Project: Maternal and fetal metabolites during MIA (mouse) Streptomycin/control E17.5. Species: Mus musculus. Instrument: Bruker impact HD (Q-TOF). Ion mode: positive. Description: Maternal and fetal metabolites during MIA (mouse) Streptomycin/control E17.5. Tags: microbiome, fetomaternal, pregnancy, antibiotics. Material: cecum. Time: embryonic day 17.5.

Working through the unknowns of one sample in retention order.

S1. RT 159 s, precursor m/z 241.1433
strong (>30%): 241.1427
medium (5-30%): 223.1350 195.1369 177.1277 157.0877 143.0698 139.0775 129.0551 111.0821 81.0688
Mass differences fit CH2O2 + H2O to 177.1277. Low-mass fragments fit 129.0551 C6H9O3+.

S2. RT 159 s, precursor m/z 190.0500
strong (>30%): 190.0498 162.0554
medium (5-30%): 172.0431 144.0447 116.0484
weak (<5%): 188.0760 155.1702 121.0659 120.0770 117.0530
C10H8NO3+; most likely C10H7NO3 as [M+H]+. No structure assigned. A better scan would help confirm this.
Candidates for C10H7NO3 [M+H]+, with the chance of each: 8-hydroxy-2-quinolinecarboxylic acid, O=C(O)c1ccc2cccc(O)c2n1 (0.08); Kynurenic acid, O=C(O)c1cc(=O)c2ccccc2[nH]1 (0.04); none of these (0.88)
Fragment ions: 144.0447 C9H6NO+; 162.0554 C9H8NO2+; 190.0498 precursor

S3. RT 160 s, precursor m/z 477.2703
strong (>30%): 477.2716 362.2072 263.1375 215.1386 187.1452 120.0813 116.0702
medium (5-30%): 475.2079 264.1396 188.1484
Low-mass fragments fit 120.0813 C8H10N+, 116.0702 C5H10NO2+. Possible markers: 120.0813 (phenylalanine immonium).

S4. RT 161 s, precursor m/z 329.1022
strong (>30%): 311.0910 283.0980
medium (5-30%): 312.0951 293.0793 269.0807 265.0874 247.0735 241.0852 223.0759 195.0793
Composition C18H17O6+; not identified further. A better scan would help confirm this.
Fragment ions: 223.0759 C15H11O2+; 241.0852 C15H13O3+; 269.0807 C16H13O4+; 311.0910 C18H15O5+

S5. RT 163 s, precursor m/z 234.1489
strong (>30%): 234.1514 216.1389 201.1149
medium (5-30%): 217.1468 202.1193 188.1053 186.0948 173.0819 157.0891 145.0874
Composition C14H20NO2+; not identified further. A better scan would help confirm this.
Fragment ions: 201.1149 C13H15NO+•; 216.1389 C14H18NO+; 217.1468 C14H19NO+•; 234.1514 precursor

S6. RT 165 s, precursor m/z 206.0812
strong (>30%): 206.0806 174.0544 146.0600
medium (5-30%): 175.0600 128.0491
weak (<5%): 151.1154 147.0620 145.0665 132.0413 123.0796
Composition C11H12NO3+; not identified further. Class: Indoles and derivatives. A better scan would help confirm this.
Fragment ions: 128.0491 C9H6N+; 146.0600 C9H8NO+; 174.0544 C10H8NO2+; 206.0806 precursor

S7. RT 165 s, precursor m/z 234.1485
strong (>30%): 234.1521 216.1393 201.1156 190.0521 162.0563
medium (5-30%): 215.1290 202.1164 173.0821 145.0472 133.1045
Composition C14H20NO2+; not identified further.

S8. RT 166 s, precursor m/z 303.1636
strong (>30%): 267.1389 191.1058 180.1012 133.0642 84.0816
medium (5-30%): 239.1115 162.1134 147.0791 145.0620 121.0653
Unknown.

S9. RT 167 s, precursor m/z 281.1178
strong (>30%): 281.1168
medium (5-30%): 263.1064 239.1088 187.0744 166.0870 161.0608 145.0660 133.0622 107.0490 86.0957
Mass differences fit H2O to 263.1064. Low-mass fragments fit 107.0490 C7H7O+.

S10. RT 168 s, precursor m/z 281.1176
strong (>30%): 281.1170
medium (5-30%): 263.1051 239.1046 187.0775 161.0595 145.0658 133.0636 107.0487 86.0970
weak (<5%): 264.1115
Low-mass fragments fit 86.0970 C5H12N+. Possible markers: 86.0970 (leucine or isoleucine immonium).

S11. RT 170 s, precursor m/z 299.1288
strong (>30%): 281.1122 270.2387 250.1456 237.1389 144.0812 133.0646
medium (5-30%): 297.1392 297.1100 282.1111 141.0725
Low-mass fragments fit 144.0812 C10H10N+.

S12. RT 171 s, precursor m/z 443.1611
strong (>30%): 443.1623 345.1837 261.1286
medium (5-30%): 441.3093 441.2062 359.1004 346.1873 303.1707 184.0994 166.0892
C16H32N2O8PS+; most likely C16H31N2O8PS as [M+H]+. No structure assigned. Class: Carboxylic acids and derivatives. A better scan would help confirm this.
Candidates for C16H31N2O8PS [M+H]+, with the chance of each: CCCCC(=O)SCCNC(=O)CCNC(=O)C(O)C(C)(C)COP(=O)(O)O (in silico) (0.10); CC(C)CC(=O)SCCNC(=O)CCNC(=O)C(O)C(C)(C)COP(=O)(O)O (in silico) (0.04); none of these (0.86)
Fragment ions: 166.0892 C6H16NO2S+; 184.0994 C12H12N2+•; 345.1837 C16H29N2O4S+; 443.1623 precursor

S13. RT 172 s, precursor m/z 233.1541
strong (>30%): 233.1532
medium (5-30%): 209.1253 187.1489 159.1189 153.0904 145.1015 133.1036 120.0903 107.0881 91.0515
Ion formula probably C15H21O2+.

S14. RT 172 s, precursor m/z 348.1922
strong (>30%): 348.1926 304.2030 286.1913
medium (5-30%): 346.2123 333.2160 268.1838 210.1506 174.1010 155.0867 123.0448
Mass differences fit CO2 to 304.2030. Candidate ion formulas, none certain: C18H26N3O4+, score 0.19.

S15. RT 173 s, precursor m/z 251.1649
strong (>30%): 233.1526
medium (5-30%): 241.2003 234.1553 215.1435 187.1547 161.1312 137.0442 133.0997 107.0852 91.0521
Ion formula probably C15H23O3+.

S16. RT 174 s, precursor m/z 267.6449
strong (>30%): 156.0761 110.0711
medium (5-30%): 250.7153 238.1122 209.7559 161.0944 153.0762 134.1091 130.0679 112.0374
Unassigned.

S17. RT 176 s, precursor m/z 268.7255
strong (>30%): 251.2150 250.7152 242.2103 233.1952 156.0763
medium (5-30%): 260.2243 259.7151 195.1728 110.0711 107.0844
Mass differences fit H2O to 250.7152.

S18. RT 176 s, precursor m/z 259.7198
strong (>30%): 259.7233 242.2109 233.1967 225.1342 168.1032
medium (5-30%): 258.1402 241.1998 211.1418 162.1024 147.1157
Unassigned.

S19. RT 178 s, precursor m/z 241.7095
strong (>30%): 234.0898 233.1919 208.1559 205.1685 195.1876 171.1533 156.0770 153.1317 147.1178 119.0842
No confident match or formula.

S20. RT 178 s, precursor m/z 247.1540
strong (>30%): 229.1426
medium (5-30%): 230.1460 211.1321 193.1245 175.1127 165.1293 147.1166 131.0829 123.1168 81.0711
Composition C12H23O5+; not identified further. A better scan would help confirm this.
Fragment ions: 123.1168 C9H15+; 147.1166 C11H15+; 175.1127 C12H15O+; 211.1321 C12H19O3+; 229.1426 C12H21O4+

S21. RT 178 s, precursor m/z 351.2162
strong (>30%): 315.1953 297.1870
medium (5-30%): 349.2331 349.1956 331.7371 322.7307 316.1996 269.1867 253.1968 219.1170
C20H31O5+; most likely C20H30O5 as [M+H]+. No structure assigned.

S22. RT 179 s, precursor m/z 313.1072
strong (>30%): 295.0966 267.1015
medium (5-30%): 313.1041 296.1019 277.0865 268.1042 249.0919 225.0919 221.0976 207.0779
C18H17O5+; most likely C18H16O5 as [M+H]+. No structure assigned.
Fragment ions: 225.0919 C15H13O2+; 249.0919 C17H13O2+; 267.1015 C17H15O3+; 277.0865 C18H13O3+; 295.0966 C18H15O4+; 313.1041 precursor

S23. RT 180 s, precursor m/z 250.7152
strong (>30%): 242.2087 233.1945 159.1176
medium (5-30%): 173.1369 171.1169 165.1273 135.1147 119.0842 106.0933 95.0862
No confident match or formula.

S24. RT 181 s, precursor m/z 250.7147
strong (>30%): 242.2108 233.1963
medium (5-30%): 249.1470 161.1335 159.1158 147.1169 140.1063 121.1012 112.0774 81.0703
No annotation.

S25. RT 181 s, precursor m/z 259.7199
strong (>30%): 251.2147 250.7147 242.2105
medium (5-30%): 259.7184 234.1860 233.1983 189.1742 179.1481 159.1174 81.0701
Not annotated.

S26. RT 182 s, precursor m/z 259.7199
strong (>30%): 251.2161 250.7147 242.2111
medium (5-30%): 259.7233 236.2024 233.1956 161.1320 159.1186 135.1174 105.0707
Unassigned.

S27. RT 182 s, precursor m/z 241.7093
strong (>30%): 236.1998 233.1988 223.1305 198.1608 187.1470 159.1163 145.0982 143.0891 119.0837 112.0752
Not annotated.

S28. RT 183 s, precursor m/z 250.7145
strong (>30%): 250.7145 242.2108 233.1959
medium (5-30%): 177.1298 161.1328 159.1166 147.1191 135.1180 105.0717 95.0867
No annotation.

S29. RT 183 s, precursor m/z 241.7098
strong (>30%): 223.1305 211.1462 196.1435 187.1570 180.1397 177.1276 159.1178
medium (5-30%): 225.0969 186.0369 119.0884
No annotation.

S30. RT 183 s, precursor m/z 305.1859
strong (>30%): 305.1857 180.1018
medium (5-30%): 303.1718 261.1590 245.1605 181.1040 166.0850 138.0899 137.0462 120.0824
Ion formula probably C17H25N2O3+.
Fragment ions: 180.1018 C10H14NO2+; 261.1590 C15H21N2O2+; 305.1857 precursor
